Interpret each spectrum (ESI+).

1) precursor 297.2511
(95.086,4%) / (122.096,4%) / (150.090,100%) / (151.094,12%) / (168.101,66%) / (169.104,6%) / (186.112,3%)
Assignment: C17H33N2O2+; most likely C17H29NO2 as [M+NH4]+. No structure assigned. Retention time: 381 s.
Annotated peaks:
- 95.086 C7H11+
- 150.090 C9H12NO+
- 168.101 C9H14NO2+

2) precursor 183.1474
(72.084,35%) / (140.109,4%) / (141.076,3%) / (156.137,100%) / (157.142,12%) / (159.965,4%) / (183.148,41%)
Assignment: C10H19N2O+; most likely C10H18N2O as [M+H]+. No structure assigned. This scan alone may not settle the call. Retention time: 420 s.
Annotated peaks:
- 156.137 C9H18NO+ loss of HCN
- 183.148 precursor
Chance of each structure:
- N-(1-cyano-2-methylpropyl)-3-methylbutanamide, CC(C)CC(=O)NC(C#N)C(C)C as [M+H]+ 7%
- Valrocemide, CCCC(CCC)C(=O)NCC(N)=O as [M+H-H2O]+ 4%
- N-(1-cyano-2-methylpropyl)-2,2-dimethylpropanamide, CC(C)C(C#N)NC(=O)C(C)(C)C as [M+H]+ 3%
- not listed 86%

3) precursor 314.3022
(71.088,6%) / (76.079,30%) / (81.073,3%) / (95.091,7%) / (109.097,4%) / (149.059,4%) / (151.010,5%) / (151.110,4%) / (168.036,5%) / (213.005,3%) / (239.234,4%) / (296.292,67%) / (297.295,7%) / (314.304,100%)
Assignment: Ion formula probably C19H40NO2+. Retention time: 392 s.
Annotated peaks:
- 151.110 C10H15O+
- 239.234 C16H31O+ loss of C3H9NO
- 296.292 C19H38NO+ loss of H2O
- 314.304 precursor
Chance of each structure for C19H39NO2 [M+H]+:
- R-Palmitoyl-(2-methyl) Ethanolamide, CCCCCCCCCCCCCCCC(=O)NCC(C)O 20%
- not listed 80%

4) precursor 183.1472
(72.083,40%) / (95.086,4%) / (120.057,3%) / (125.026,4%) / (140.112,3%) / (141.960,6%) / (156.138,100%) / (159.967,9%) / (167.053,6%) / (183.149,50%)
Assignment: C10H19N2O+; most likely C10H18N2O as [M+H]+. No structure assigned. This scan alone may not settle the call. Retention time: 419 s.
Annotated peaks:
- 156.138 C9H18NO+ loss of HCN
- 183.149 precursor
Chance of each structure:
- N-(1-cyano-2-methylpropyl)-3-methylbutanamide, CC(C)CC(=O)NC(C#N)C(C)C as [M+H]+ 7%
- Valrocemide, CCCC(CCC)C(=O)NCC(N)=O as [M+H-H2O]+ 4%
- N-(1-cyano-2-methylpropyl)-2,2-dimethylpropanamide, CC(C)C(C#N)NC(=O)C(C)(C)C as [M+H]+ 3%
- not listed 86%

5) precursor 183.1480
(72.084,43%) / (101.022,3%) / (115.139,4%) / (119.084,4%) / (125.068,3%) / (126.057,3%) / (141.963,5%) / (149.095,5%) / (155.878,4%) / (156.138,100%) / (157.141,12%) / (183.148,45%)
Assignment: C10H19N2O+; most likely C10H18N2O as [M+H]+. No structure assigned. This scan alone may not settle the call. Retention time: 397 s.
Annotated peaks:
- 119.084 C9H11+ loss of CH8N2O
- 156.138 C9H18NO+ loss of HCN
- 183.148 precursor
Chance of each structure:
- N-(1-cyano-2-methylpropyl)-3-methylbutanamide, CC(C)CC(=O)NC(C#N)C(C)C as [M+H]+ 7%
- Valrocemide, CCCC(CCC)C(=O)NCC(N)=O as [M+H-H2O]+ 4%
- N-(1-cyano-2-methylpropyl)-2,2-dimethylpropanamide, CC(C)C(C#N)NC(=O)C(C)(C)C as [M+H]+ 3%
- not listed 86%

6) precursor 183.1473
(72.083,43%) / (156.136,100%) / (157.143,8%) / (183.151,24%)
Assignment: Ion formula probably C10H19N2O+. This scan alone may not settle the call. Much of the strong signal is not assigned to this ion. Retention time: 399 s.

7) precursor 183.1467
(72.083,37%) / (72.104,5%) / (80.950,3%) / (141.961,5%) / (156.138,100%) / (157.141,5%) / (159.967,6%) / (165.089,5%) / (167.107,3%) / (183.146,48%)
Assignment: C10H19N2O+; most likely C10H18N2O as [M+H]+. No structure assigned. This scan alone may not settle the call. Retention time: 395 s.
Annotated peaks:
- 156.138 C9H18NO+ loss of HCN
Chance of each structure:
- N-(1-cyano-2-methylpropyl)-3-methylbutanamide, CC(C)CC(=O)NC(C#N)C(C)C as [M+H]+ 7%
- Valrocemide, CCCC(CCC)C(=O)NCC(N)=O as [M+H-H2O]+ 4%
- N-(1-cyano-2-methylpropyl)-2,2-dimethylpropanamide, CC(C)C(C#N)NC(=O)C(C)(C)C as [M+H]+ 3%
- not listed 86%

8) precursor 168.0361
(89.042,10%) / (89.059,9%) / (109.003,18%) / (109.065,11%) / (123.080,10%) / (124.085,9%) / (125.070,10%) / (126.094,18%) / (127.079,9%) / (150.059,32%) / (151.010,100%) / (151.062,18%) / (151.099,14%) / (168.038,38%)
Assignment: Neutral losses: NH3 to 151.010. No confident formula. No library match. Retention time: 407 s.

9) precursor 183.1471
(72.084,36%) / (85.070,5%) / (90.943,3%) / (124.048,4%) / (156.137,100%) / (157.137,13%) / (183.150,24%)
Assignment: C10H19N2O+; most likely C10H18N2O as [M+H]+. No structure assigned. This scan alone may not settle the call. Retention time: 409 s.
Annotated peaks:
- 156.137 C9H18NO+ loss of HCN
- 183.150 precursor
Chance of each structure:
- N-(1-cyano-2-methylpropyl)-3-methylbutanamide, CC(C)CC(=O)NC(C#N)C(C)C as [M+H]+ 7%
- Valrocemide, CCCC(CCC)C(=O)NCC(N)=O as [M+H-H2O]+ 4%
- N-(1-cyano-2-methylpropyl)-2,2-dimethylpropanamide, CC(C)C(C#N)NC(=O)C(C)(C)C as [M+H]+ 3%
- not listed 86%

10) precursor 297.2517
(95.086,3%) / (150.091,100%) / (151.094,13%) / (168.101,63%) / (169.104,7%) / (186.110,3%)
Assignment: C17H33N2O2+; most likely C17H29NO2 as [M+NH4]+. No structure assigned. Retention time: 385 s.
Annotated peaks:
- 150.091 C9H12NO+
- 168.101 C9H14NO2+

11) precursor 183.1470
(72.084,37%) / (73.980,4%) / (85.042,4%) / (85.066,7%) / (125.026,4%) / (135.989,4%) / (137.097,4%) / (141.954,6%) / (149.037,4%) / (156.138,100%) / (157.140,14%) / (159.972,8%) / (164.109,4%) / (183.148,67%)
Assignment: C10H19N2O+; most likely C10H18N2O as [M+H]+. No structure assigned. This scan alone may not settle the call. Retention time: 418 s.
Annotated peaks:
- 85.066 C5H9O+ loss of C5H10N2
- 156.138 C9H18NO+ loss of HCN
- 183.148 precursor

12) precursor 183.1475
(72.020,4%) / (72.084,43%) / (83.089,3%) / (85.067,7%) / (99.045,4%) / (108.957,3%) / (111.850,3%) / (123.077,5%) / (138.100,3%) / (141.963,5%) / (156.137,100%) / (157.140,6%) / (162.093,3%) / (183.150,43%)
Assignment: C10H19N2O+; most likely C10H18N2O as [M+H]+. No structure assigned. This scan alone may not settle the call. Retention time: 417 s.
Annotated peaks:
- 156.137 C9H18NO+ loss of HCN
- 183.150 precursor

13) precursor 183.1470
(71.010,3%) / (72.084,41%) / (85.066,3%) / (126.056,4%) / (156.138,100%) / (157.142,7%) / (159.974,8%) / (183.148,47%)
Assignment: C10H19N2O+; most likely C10H18N2O as [M+H]+. No structure assigned. This scan alone may not settle the call. Retention time: 404 s.
Annotated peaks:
- 156.138 C9H18NO+ loss of HCN
- 183.148 precursor
Chance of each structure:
- N-(1-cyano-2-methylpropyl)-3-methylbutanamide, CC(C)CC(=O)NC(C#N)C(C)C as [M+H]+ 7%
- Valrocemide, CCCC(CCC)C(=O)NCC(N)=O as [M+H-H2O]+ 4%
- N-(1-cyano-2-methylpropyl)-2,2-dimethylpropanamide, CC(C)C(C#N)NC(=O)C(C)(C)C as [M+H]+ 3%
- not listed 86%

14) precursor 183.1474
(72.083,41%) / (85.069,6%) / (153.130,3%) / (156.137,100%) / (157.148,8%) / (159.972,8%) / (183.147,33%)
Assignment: C10H19N2O+; most likely C10H18N2O as [M+H]+. No structure assigned. This scan alone may not settle the call. Retention time: 397 s.
Annotated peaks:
- 156.137 C9H18NO+ loss of HCN
- 183.147 precursor
Chance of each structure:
- N-(1-cyano-2-methylpropyl)-3-methylbutanamide, CC(C)CC(=O)NC(C#N)C(C)C as [M+H]+ 7%
- Valrocemide, CCCC(CCC)C(=O)NCC(N)=O as [M+H-H2O]+ 4%
- N-(1-cyano-2-methylpropyl)-2,2-dimethylpropanamide, CC(C)C(C#N)NC(=O)C(C)(C)C as [M+H]+ 3%
- not listed 86%

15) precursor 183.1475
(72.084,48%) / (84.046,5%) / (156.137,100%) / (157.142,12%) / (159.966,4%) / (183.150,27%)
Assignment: C10H19N2O+; most likely C10H18N2O as [M+H]+. No structure assigned. This scan alone may not settle the call. Retention time: 421 s.
Annotated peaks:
- 84.046 C4H6NO+ loss of C6H13N
- 156.137 C9H18NO+ loss of HCN
- 183.150 precursor
Chance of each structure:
- N-(1-cyano-2-methylpropyl)-3-methylbutanamide, CC(C)CC(=O)NC(C#N)C(C)C as [M+H]+ 7%
- Valrocemide, CCCC(CCC)C(=O)NCC(N)=O as [M+H-H2O]+ 4%
- N-(1-cyano-2-methylpropyl)-2,2-dimethylpropanamide, CC(C)C(C#N)NC(=O)C(C)(C)C as [M+H]+ 3%
- not listed 86%

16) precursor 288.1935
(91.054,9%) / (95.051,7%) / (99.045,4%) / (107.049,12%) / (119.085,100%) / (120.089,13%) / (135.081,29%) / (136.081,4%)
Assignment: Ion formula probably C18H26NO2+. Retention time: 381 s.
Annotated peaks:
- 91.054 C7H7+
- 95.051 C6H7O+
- 99.045 C5H7O2+
- 107.049 C7H7O+
- 119.085 C9H11+
- 135.081 C9H11O+
Chance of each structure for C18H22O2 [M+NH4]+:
- Dicumyl peroxide, CC(C)(OOC(C)(C)c1ccccc1)c1ccccc1 14%
- not listed 86%

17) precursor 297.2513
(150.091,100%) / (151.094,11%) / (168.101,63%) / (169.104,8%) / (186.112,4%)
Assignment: C17H33N2O2+; most likely C17H29NO2 as [M+NH4]+. No structure assigned. Retention time: 383 s.
Annotated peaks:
- 150.091 C9H12NO+
- 168.101 C9H14NO2+

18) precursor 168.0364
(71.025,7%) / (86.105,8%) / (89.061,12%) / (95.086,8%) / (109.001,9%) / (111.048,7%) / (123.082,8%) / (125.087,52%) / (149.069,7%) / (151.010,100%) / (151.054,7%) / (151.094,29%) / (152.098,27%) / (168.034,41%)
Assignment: Neutral losses: NH3 to 151.010. No confident formula. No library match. Retention time: 408 s.

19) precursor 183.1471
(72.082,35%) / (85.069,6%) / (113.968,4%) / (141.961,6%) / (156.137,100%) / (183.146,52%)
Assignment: Neutral losses: HCN to 156.137. By mass alone: 72.082 C4H10N+. Formula candidates: C10H19N2O+ (score 0.15, explains 37%). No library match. Retention time: 405 s.

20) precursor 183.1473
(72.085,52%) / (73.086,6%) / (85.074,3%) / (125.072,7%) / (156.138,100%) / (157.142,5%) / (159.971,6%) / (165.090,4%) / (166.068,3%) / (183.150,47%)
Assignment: C10H19N2O+; most likely C10H18N2O as [M+H]+. No structure assigned. This scan alone may not settle the call. Retention time: 402 s.
Annotated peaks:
- 125.072 C6H9N2O+ loss of C4H10
- 156.138 C9H18NO+ loss of HCN
- 183.150 precursor
Chance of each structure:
- N-(1-cyano-2-methylpropyl)-3-methylbutanamide, CC(C)CC(=O)NC(C#N)C(C)C as [M+H]+ 7%
- Valrocemide, CCCC(CCC)C(=O)NCC(N)=O as [M+H-H2O]+ 4%
- N-(1-cyano-2-methylpropyl)-2,2-dimethylpropanamide, CC(C)C(C#N)NC(=O)C(C)(C)C as [M+H]+ 3%
- not listed 86%

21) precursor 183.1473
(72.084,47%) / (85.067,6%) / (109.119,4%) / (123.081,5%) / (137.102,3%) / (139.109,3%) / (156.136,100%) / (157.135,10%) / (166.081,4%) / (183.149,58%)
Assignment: Ion formula probably C10H19N2O+. This scan alone may not settle the call. Much of the strong signal is not assigned to this ion. Retention time: 385 s.

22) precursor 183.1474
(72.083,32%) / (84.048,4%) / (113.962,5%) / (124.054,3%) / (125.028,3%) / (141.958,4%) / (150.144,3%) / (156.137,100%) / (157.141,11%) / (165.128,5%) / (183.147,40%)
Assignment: C10H19N2O+; most likely C10H18N2O as [M+H]+. No structure assigned. This scan alone may not settle the call. Retention time: 418 s.
Annotated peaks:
- 156.137 C9H18NO+ loss of HCN
- 183.147 precursor

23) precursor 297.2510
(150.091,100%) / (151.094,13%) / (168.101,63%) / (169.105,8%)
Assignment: C17H33N2O2+; most likely C17H29NO2 as [M+NH4]+. No structure assigned. Retention time: 382 s.
Annotated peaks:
- 150.091 C9H12NO+
- 168.101 C9H14NO2+

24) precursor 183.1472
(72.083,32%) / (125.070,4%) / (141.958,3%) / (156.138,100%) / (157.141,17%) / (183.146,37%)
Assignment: Ion formula probably C10H19N2O+. This scan alone may not settle the call. Retention time: 386 s.
Annotated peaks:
- 156.138 C9H18NO+ loss of HCN

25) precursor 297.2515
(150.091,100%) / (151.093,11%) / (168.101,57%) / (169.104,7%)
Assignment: C17H33N2O2+; most likely C17H29NO2 as [M+NH4]+. No structure assigned. Retention time: 386 s.
Annotated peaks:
- 150.091 C9H12NO+
- 168.101 C9H14NO2+

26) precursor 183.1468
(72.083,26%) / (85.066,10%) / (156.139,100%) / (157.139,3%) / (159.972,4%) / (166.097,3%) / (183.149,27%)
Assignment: C10H19N2O+; most likely C10H18N2O as [M+H]+. No structure assigned. This scan alone may not settle the call. Retention time: 421 s.
Annotated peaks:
- 85.066 C5H9O+ loss of C5H10N2
- 156.139 C9H18NO+ loss of HCN
- 183.149 precursor
Chance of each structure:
- N-(1-cyano-2-methylpropyl)-3-methylbutanamide, CC(C)CC(=O)NC(C#N)C(C)C as [M+H]+ 7%
- Valrocemide, CCCC(CCC)C(=O)NCC(N)=O as [M+H-H2O]+ 4%
- N-(1-cyano-2-methylpropyl)-2,2-dimethylpropanamide, CC(C)C(C#N)NC(=O)C(C)(C)C as [M+H]+ 3%
- not listed 86%

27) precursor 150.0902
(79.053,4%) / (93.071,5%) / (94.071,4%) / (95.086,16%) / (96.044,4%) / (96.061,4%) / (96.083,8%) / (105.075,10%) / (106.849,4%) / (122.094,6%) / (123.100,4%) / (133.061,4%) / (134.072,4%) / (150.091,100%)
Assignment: Ion formula probably C9H12NO+. Another ion of the same compound would help confirm this. Retention time: 385 s.
Annotated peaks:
- 79.053 C6H7+ loss of C3H5NO
- 93.071 C7H9+ loss of C2H3NO
- 95.086 C7H11+ loss of C2HNO
- 96.044 C5H6NO+ loss of C4H6
- 122.094 C8H12N+ loss of CO
- 150.091 precursor

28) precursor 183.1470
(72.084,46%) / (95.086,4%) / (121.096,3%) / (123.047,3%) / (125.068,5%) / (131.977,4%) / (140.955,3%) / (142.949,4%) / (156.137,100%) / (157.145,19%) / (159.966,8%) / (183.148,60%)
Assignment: C10H19N2O+; most likely C10H18N2O as [M+H]+. No structure assigned. This scan alone may not settle the call. Retention time: 404 s.
Annotated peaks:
- 156.137 C9H18NO+ loss of HCN
- 183.148 precursor
Chance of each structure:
- N-(1-cyano-2-methylpropyl)-3-methylbutanamide, CC(C)CC(=O)NC(C#N)C(C)C as [M+H]+ 7%
- Valrocemide, CCCC(CCC)C(=O)NCC(N)=O as [M+H-H2O]+ 4%
- N-(1-cyano-2-methylpropyl)-2,2-dimethylpropanamide, CC(C)C(C#N)NC(=O)C(C)(C)C as [M+H]+ 3%
- not listed 86%

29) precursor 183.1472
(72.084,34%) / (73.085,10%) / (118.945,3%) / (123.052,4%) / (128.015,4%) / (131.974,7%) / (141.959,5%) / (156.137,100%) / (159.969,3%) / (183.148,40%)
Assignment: C10H19N2O+; most likely C10H18N2O as [M+H]+. No structure assigned. This scan alone may not settle the call. Retention time: 405 s.
Annotated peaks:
- 156.137 C9H18NO+ loss of HCN
- 183.148 precursor
Chance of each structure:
- N-(1-cyano-2-methylpropyl)-3-methylbutanamide, CC(C)CC(=O)NC(C#N)C(C)C as [M+H]+ 7%
- Valrocemide, CCCC(CCC)C(=O)NCC(N)=O as [M+H-H2O]+ 4%
- N-(1-cyano-2-methylpropyl)-2,2-dimethylpropanamide, CC(C)C(C#N)NC(=O)C(C)(C)C as [M+H]+ 3%
- not listed 86%

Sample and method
Organism: Euphorbia fiherenensis
Instrument: Maxis II q-TOF
Preparation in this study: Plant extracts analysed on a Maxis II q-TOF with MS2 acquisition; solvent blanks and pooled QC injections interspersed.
Material: trunk
Study: Various plant parts
Repository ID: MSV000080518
